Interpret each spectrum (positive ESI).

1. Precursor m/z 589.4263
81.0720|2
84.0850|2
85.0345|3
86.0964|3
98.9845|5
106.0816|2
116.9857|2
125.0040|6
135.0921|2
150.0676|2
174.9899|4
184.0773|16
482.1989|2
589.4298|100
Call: Fragments with one fitting formula: 86.0964 C5H12N+. Commonly read as 86.0964 (leucine or isoleucine immonium), though other structures fit. No formula scored well. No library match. RT = 243 s

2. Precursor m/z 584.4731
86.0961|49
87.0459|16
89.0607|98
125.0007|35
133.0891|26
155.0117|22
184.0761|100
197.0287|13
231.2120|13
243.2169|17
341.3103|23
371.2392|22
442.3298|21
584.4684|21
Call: Fragments with one fitting formula: 89.0607 C4H9O2+, 86.0961 C5H12N+. Commonly read as 89.0607 (polyethylene glycol unit), though other structures fit. No formula scored well. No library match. RT = 243 s

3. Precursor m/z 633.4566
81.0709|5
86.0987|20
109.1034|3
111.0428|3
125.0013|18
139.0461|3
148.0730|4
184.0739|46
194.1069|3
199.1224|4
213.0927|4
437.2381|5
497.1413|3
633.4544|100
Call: Fragments with one fitting formula: 81.0709 C6H9+. No formula scored well. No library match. RT = 244 s

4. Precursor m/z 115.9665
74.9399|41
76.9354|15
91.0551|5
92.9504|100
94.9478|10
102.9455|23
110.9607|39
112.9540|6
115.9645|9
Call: Reads as inorganic or metal-containing ion. RT = 244 s

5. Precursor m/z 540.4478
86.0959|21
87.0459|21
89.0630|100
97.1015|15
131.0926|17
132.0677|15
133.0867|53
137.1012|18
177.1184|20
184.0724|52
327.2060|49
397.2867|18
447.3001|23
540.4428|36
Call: Fragments with one fitting formula: 97.1015 C7H13+, 86.0959 C5H12N+. No formula scored well. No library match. RT = 244 s

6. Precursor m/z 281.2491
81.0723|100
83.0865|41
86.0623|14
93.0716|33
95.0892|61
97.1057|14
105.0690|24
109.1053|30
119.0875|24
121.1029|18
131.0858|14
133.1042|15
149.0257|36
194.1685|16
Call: Tentative composition C18H33O2+. Much of the strong signal is not assigned to this ion. RT = 249 s

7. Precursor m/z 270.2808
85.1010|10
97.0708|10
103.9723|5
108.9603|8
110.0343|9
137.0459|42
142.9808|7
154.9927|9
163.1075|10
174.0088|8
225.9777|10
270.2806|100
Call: Tentative composition C17H36NO+. This scan alone may not settle the call. RT = 256 s

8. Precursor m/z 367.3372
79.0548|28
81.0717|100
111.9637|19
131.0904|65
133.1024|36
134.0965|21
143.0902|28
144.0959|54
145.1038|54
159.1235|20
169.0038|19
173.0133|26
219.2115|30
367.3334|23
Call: Tentative composition C27H43+. This scan alone may not settle the call. Much of the strong signal is not assigned to this ion. RT = 260 s

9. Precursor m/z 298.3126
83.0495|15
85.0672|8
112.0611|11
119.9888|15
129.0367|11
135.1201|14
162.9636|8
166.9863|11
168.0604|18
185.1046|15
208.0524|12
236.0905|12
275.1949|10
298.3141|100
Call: Tentative composition C19H40NO+. This scan alone may not settle the call. Much of the strong signal is not assigned to this ion. RT = 270 s

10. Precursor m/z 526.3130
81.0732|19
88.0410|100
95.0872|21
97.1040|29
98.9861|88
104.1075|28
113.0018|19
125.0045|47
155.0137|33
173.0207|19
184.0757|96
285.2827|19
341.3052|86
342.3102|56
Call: A weak lead: LPS 18:0, C24H48NO9P, [M+H]+. RT = 272 s.
Peaks: 341.3052 = C21H41O3+; 184.0757 = C12H10NO+; 173.0207 = C3H10O6P+; 104.1075 = C5H14NO+; 95.0872 = C7H11+; 88.0410 = C3H6NO2+

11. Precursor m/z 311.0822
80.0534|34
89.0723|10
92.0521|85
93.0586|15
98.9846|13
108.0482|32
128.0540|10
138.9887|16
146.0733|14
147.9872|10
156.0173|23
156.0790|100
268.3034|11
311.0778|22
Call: [M+H]+ of C12H14N4O4S; probably Sulfadimethoxine, COc1cc(NS(=O)(=O)c2ccc(N)cc2)nc(OC)n1 or a near isomer. Likely class: Benzene and substituted derivatives. RT = 273 s.
Peaks: 311.0778 = C12H15N4O4S+ (precursor); 128.0540 = C6H10NS+; 108.0482 = C3H10NOS+; 92.0521 = C3H10NS+; 89.0723 = C3H9N2O+
Candidates for C12H14N4O4S [M+H]+, with the chance of each: Sulfadimethoxine, COc1cc(NS(=O)(=O)c2ccc(N)cc2)nc(OC)n1, p=0.36; Sulfadoxine, COc1ncnc(NS(=O)(=O)c2ccc(N)cc2)c1OC, p=0.08; sulphamoprine, COc1cc(OC)nc(NS(=O)(=O)c2ccc(N)cc2)n1, p=0.07; none of these, p=0.49

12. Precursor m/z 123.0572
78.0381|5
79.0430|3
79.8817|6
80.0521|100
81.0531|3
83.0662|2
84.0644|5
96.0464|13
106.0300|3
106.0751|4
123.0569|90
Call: Losses from the precursor: HCN to 96.0464, HNCO to 80.0521. No formula scored well. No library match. RT = 283 s

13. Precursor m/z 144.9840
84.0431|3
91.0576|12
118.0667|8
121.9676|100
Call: Tentative composition C5H2N2NaS+. Much of the strong signal is not assigned to this ion. RT = 305 s

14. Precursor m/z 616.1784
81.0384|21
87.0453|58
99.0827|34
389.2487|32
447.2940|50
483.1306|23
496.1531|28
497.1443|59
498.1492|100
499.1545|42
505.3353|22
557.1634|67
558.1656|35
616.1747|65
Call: Fragments with one fitting formula: 87.0453 C4H7O2+. No formula scored well. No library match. RT = 311 s

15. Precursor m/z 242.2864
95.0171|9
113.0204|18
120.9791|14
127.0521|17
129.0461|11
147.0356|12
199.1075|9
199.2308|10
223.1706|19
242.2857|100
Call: Tentative composition C16H36N+. This scan alone may not settle the call. RT = 312 s

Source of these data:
Sample origin: Mus musculus
MS platform: maXis
Material: heart tissue
Health: chronic Trypanosoma cruzi infection (Chagas disease)
Dataset: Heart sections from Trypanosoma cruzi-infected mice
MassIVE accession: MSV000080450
